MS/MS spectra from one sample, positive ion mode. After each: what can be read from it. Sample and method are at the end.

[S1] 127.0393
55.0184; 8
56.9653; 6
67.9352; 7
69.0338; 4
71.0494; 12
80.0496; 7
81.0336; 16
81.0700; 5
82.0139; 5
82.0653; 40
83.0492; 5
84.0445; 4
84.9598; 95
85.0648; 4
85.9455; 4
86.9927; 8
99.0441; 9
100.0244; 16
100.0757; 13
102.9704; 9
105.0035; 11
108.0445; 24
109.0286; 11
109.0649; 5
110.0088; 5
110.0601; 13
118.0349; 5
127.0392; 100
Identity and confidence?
Best ion formula, uncertain: C6H7O3+. This ion alone may not settle the call. Much of the strong signal is not assigned to this ion. Elutes at 2.4 min.

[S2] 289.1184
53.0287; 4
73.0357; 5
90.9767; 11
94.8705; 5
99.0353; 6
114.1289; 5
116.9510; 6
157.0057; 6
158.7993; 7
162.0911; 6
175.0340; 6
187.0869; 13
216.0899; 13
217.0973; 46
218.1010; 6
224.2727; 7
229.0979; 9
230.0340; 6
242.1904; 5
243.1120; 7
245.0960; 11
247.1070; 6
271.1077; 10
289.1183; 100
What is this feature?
Likely formula C15H16N2O4 ([M+H]+, ion C15H17N2O4+). Elutes at 2.4 min.

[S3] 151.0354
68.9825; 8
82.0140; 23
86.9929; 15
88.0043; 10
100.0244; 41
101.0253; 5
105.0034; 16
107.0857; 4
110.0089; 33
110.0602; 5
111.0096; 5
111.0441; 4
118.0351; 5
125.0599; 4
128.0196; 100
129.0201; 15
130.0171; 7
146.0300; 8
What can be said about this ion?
Reads as magnesium adduct ion (MgC5H7N2O2+). Estimated probability 0.79. Elutes at 2.4 min.

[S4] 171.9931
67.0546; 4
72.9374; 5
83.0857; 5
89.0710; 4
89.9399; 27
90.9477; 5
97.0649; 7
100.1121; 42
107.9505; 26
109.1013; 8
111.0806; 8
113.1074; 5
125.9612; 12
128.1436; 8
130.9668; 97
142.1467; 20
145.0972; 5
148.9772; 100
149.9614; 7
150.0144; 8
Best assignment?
Reads as inorganic or metal-containing ion. Estimated probability 0.80. Elutes at 2.4 min.

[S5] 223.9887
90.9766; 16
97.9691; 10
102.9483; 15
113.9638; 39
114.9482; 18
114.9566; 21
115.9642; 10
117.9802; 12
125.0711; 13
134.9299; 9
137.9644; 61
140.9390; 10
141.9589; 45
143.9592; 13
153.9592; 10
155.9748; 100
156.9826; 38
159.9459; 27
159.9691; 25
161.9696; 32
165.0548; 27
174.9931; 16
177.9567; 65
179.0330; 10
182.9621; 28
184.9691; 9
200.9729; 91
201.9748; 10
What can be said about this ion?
Reads as inorganic or metal-containing ion. Estimated probability 0.80. Elutes at 2.4 min.

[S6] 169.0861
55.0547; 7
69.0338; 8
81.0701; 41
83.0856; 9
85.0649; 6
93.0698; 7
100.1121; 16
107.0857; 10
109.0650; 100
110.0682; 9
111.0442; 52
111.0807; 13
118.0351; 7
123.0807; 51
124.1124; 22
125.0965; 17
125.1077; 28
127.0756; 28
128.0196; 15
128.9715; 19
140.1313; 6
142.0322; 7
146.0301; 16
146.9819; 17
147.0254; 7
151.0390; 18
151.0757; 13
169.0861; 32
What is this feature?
Likely formula C9H12O3 ([M+H]+, ion C9H13O3+). Estimated probability 0.90. Elutes at 2.5 min.
Peak assignments: 55.0547 = C4H7+ (C5H6O3 lost) | 69.0338 = C4H5O+ (C5H8O2 lost) | 81.0701 = C6H9+ (C3H4O3 lost) | 83.0856 = C6H11+ (C3H2O3 lost) | 85.0649 = C5H9O+ (C4H4O2 lost) | 93.0698 = C7H9+ (C2H4O3 lost) | 107.0857 = C8H11+ (CH2O3 lost) | 109.0650 = C7H9O+ (C2H4O2 lost) | 111.0442 = C6H7O2+ (C3H6O lost) | 111.0807 = C7H11O+ (C2H2O2 lost) | 123.0807 = C8H11O+ (CH2O2 lost) | 125.0965 = C8H13O+ (CO2 lost) | 127.0756 = C7H11O2+ (C2H2O lost) | 151.0757 = C9H11O2+ (H2O lost) | 169.0861 = C9H13O3+ precursor
Possible structures for C9H12O3 [M+H]+ (probability): 0.11 3,5-dimethyl-5-(2-oxopropyl)furan-2-one, CC(=O)CC1(C)C=C(C)C(=O)O1 | 0.09 3-methyl-2-(3-oxobutyl)-2H-furan-5-one, CC(=O)CCC1OC(=O)C=C1C | 0.04 2-(3-oxobutyl)cyclopentane-1,3-dione, CC(=O)CCC1C(=O)CCC1=O | 0.04 CC(=O)CCC1=C(C)COC1=O (in silico) | 0.72 something else

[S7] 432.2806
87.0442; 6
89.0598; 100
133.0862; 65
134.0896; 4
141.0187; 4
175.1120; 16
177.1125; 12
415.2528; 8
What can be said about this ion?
[M+NH4]+ of C18H38O10, probably Nonaethylene glycol, OCCOCCOCCOCCOCCOCCOCCOCCOCCO. Likely class: Organooxygen compounds. Estimated probability 0.86. Elutes at 2.5 min.
Peak assignments: 87.0442 = C4H7O2+ | 89.0598 = C4H9O2+ (piece *CCOCCO) | 133.0862 = C6H13O3+ (piece *CCOCCOCCO) | 141.0187 = C6H5O4+ | 175.1120 = C12H15O+ | 177.1125 = C8H17O4+ (piece *CCOCCOCCOCCO)
Possible structures for C18H38O10 [M+NH4]+ (probability): 0.86 Nonaethylene glycol, OCCOCCOCCOCCOCCOCCOCCOCCOCCO | 0.14 something else

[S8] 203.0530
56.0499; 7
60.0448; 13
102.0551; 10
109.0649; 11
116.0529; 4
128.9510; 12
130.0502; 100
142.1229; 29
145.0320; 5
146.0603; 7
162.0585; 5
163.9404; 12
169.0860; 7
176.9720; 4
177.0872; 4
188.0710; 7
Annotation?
Low-mass fragments fit 130.0502 C5H8NO3+, 60.0448 C2H6NO+, 56.0499 C3H6N+. Elutes at 2.5 min.

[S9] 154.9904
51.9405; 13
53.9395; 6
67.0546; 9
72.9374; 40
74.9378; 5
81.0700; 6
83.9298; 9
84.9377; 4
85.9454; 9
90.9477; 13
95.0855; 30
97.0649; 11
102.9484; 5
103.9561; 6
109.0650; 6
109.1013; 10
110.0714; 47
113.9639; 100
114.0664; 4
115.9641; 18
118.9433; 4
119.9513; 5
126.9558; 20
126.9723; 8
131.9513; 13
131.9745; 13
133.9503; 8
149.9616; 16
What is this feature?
Reads as inorganic or metal-containing ion. Estimated probability 0.65. Elutes at 2.5 min.

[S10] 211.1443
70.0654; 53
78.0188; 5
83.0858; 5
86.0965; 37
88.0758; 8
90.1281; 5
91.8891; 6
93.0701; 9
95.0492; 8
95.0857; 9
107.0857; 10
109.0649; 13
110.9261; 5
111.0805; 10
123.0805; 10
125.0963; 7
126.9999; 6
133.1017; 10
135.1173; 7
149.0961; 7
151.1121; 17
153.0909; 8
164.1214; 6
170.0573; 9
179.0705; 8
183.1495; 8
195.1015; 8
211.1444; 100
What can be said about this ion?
Likely Cyclo(proline-leucine), CC(C)CC1NC(=O)C2CCCN2C1=O or a close isomer (C11H18N2O2, [M+H]+). Likely class: Carboxylic acids and derivatives. Estimated probability 0.83. Elutes at 2.5 min.
Peak assignments: 70.0654 = C4H8N+ (C7H11NO2 lost) | 83.0858 = C6H11+ (C5H8N2O2 lost) | 86.0965 = C5H12N+ (C6H7NO2 lost) | 88.0758 = C4H10NO+ (C7H9NO lost) | 93.0701 = C7H9+ (C4H10N2O2 lost) | 95.0492 = C6H7O+ (C5H12N2O lost) | 95.0857 = C7H11+ (C4H8N2O2 lost) | 107.0857 = C8H11+ (C3H8N2O2 lost) | 109.0649 = C7H9O+ (C4H10N2O lost) | 111.0805 = C7H11O+ (C4H8N2O lost) | 123.0805 = C8H11O+ (C3H8N2O lost) | 125.0963 = C8H13O+ (C3H6N2O lost) | 133.1017 = C10H13+ (CH6N2O2 lost) | 135.1173 = C10H15+ (CH4N2O2 lost) | 149.0961 = C10H13O+ (CH6N2O lost) | 151.1121 = C10H15O+ (CH4N2O lost) | 153.0909 = C9H13O2+ (C2H6N2 lost) | 183.1495 = C10H19N2O+ (CO lost) | 211.1444 = C11H19N2O2+ precursor
Possible structures for C11H18N2O2 [M+H]+ (probability): 0.48 Cyclo(proline-leucine), CC(C)CC1NC(=O)C2CCCN2C1=O | 0.03 CC(C)CC1C(=O)NC2CCCN2C1=O | 0.49 something else

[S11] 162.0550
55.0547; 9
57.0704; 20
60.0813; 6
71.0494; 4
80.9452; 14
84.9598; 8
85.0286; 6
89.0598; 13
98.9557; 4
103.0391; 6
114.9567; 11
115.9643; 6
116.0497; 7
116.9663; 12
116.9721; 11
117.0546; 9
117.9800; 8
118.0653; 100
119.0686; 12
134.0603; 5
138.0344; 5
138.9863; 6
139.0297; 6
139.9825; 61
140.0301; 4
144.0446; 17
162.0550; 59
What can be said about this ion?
Likely formula C9H7NO2 ([M+H]+, ion C9H8NO2+). Elutes at 2.6 min.

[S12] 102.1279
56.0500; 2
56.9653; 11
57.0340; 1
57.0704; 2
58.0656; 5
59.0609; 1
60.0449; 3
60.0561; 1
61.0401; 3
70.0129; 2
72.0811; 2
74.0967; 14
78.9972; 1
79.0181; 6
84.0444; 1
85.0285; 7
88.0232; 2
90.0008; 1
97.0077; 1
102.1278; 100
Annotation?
Likely formula C6H15N ([M+H]+, ion C6H16N+). Elutes at 2.6 min.

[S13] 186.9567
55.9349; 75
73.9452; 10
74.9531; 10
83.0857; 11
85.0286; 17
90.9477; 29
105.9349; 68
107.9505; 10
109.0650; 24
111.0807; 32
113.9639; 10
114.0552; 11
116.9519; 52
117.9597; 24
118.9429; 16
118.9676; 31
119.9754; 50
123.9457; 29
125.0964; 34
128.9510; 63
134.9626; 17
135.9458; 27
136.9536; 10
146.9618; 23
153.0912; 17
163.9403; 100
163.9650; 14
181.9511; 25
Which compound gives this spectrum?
Reads as inorganic or metal-containing ion. Estimated probability 0.80. Elutes at 2.6 min.

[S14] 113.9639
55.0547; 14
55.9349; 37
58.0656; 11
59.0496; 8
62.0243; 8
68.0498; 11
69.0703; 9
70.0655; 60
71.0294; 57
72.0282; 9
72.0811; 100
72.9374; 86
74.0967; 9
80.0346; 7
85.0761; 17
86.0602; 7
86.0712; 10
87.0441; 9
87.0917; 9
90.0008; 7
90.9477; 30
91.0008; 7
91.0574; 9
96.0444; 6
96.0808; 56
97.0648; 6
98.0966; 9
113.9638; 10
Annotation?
Reads as iron adduct ion (FeC2H4NO+). A better scan would help confirm this. Estimated probability 0.95. Elutes at 2.6 min.

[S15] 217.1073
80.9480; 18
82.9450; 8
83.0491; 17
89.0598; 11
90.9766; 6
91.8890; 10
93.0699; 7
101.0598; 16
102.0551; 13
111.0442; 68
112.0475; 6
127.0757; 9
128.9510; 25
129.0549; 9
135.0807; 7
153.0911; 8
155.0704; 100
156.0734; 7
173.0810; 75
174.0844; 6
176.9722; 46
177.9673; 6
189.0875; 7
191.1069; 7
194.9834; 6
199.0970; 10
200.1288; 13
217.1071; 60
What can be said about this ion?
Likely formula C10H16O5 ([M+H]+, ion C10H17O5+). Estimated probability 0.71. Elutes at 2.6 min.
Peak assignments: 83.0491 = C5H7O+ (C5H10O4 lost) | 89.0598 = C4H9O2+ (C6H8O3 lost) | 93.0699 = C7H9+ (C3H8O5 lost) | 101.0598 = C5H9O2+ (C5H8O3 lost) | 111.0442 = C6H7O2+ (C4H10O3 lost) | 127.0757 = C7H11O2+ (C3H6O3 lost) | 129.0549 = C6H9O3+ (C4H8O2 lost) | 135.0807 = C9H11O+ (CH6O4 lost) | 153.0911 = C9H13O2+ (CH2O2 + H2O lost) | 155.0704 = C8H11O3+ (C2H6O2 lost) | 173.0810 = C8H13O4+ (C2H4O lost) | 199.0970 = C10H15O4+ (H2O lost) | 217.1071 = C10H17O5+ precursor
Possible structures (probability): 0.45 Lactone G (AA-DEG), O=C1CCCCC(=O)OCCOCCO1 as [M+H]+ | 0.07 bis(2-hydroxyethyl) hexanedioate, O=C(CCCCC(=O)OCCO)OCCO as [M+H-H2O]+ | 0.48 something else

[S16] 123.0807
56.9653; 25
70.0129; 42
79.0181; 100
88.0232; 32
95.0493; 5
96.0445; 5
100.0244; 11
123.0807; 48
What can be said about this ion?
Likely formula C8H10O ([M+H]+, ion C8H11O+). Elutes at 2.7 min.

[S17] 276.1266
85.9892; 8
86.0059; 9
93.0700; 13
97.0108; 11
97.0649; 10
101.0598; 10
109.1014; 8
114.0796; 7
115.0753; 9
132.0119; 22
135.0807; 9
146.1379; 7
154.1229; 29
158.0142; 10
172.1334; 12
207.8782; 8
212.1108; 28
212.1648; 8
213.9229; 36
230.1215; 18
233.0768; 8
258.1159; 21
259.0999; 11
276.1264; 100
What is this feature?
Likely formula C12H21NO4S ([M+H]+, ion C12H22NO4S+). Estimated probability 0.88. Elutes at 2.7 min.
Peak assignments: 86.0059 = C3H4NS+ (C9H18O4 lost) | 93.0700 = C7H9+ (C5H13NO4S lost) | 97.0108 = C5H5S+ (C7H17NO4 lost) | 97.0649 = C6H9O+ (C6H13NO3S lost) | 101.0598 = C5H9O2+ (C7H13NO2S lost) | 109.1014 = C8H13+ (C4H9NO4S lost) | 115.0753 = C6H11O2+ (C6H11NO2S lost) | 132.0119 = C4H6NO2S+ (C8H16O2 lost) | 135.0807 = C9H11O+ (C3H11NO3S lost) | 154.1229 = C9H16NO+ (C3H6O3S lost) | 172.1334 = C9H18NO2+ (C3H4O2S lost) | 212.1108 = C11H18NOS+ (CH2O2 + H2O lost) | 212.1648 = C12H22NO2+ (O2S lost) | 230.1215 = C11H20NO2S+ (CH2O2 lost) | 258.1159 = C12H20NO3S+ (H2O lost) | 259.0999 = C12H19O4S+ (NH3 lost) | 276.1264 = C12H22NO4S+ precursor
Possible structures for C12H21NO4S [M+H]+ (probability): 0.53 2-(7-carboxyheptyl)-1,3-thiazolidine-4-carboxylic acid, O=C(O)CCCCCCCC1NC(C(=O)O)CS1 | 0.47 something else

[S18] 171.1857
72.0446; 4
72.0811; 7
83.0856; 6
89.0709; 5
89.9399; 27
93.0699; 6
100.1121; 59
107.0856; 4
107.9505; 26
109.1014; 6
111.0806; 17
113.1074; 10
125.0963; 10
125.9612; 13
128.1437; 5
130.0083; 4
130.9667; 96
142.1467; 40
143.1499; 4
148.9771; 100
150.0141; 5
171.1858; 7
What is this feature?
Ion formula C10H23N2+; adduct and structure open. A better scan would help confirm this. Much of the strong signal is not assigned to this ion. Elutes at 2.7 min.

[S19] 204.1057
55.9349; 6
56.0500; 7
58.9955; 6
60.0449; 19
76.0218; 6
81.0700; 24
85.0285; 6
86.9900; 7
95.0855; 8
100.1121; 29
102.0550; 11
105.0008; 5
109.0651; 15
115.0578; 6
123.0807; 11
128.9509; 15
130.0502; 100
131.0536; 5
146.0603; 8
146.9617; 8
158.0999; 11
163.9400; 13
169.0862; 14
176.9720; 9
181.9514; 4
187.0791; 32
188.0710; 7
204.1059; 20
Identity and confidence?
Likely formula C9H17NO2S ([M+H]+, ion C9H18NO2S+). Likely class: Carboxylic acids and derivatives. A better scan would help confirm this. Estimated probability 0.93. Elutes at 2.7 min.
Peak assignments: 56.0500 = C3H6N+ (C6H12O2S lost) | 58.9955 = C2H3S+ (C7H15NO2 lost) | 60.0449 = C2H6NO+ (C7H12OS lost) | 76.0218 = C2H6NS+ (C7H12O2 lost) | 81.0700 = C6H9+ (C3H9NO2S lost) | 85.0285 = C4H5O2+ (C5H13NS lost) | 86.9900 = C3H3OS+ (C6H15NO lost) | 95.0855 = C7H11+ (C2H7NO2S lost) | 100.1121 = C6H14N+ (C3H4O2S lost) | 102.0550 = C4H8NO2+ (C5H10S lost) | 105.0008 = C3H5O2S+ (C6H13N lost) | 109.0651 = C7H9O+ (C2H9NOS lost) | 115.0578 = C6H11S+ (C3H7NO2 lost) | 123.0807 = C8H11O+ (CH7NOS lost) | 158.0999 = C8H16NS+ (CH2O2 lost) | 187.0791 = C9H15O2S+ (NH3 lost) | 204.1059 = C9H18NO2S+ precursor
Possible structures for C9H17NO2S [M+H]+ (probability): 0.23 2-pentyl-1,3-thiazolidine-4-carboxylic acid, CCCCCC1NC(C(=O)O)CS1 | 0.19 2-pentan-2-yl-1,3-thiazolidine-4-carboxylic acid, CCCC(C)C1NC(C(=O)O)CS1 | 0.58 something else

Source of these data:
Organism or sample type: Homo sapiens
Instrument: Q Exactive
Study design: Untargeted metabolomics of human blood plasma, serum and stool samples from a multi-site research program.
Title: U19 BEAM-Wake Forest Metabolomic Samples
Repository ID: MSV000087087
